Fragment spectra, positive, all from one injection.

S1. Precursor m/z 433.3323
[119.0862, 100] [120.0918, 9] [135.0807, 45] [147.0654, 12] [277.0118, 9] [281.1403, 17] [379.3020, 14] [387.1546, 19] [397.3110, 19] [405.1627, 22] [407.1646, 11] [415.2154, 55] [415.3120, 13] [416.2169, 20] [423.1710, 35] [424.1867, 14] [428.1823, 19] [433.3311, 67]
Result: Ion formula probably C27H45O4+. Observed at 5.2 min.

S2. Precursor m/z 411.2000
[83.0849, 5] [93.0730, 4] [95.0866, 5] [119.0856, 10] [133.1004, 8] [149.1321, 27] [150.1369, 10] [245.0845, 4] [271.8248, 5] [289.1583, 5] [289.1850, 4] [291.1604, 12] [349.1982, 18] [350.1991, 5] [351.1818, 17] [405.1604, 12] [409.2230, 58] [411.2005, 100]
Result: Ion formula probably C19H32NaO8+. This scan alone may not settle the call. Observed at 5.2 min.

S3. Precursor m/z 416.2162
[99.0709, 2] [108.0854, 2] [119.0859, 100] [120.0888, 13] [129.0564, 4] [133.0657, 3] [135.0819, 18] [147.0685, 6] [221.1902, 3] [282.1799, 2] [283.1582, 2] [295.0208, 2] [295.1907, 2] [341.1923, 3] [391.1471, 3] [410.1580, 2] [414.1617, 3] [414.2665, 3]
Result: Low-mass fragments fit 135.0819 C9H11O+, 119.0859 C9H11+. Observed at 5.2 min.

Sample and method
Species: Homo sapiens
Mass spectrometer: maXis
Study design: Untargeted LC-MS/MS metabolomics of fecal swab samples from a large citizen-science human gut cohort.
Material: feces
Extract: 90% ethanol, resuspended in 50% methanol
Clinical group: unhealthy (not otherwise specified)
Data set: AmericanGut3K dataset
Accession: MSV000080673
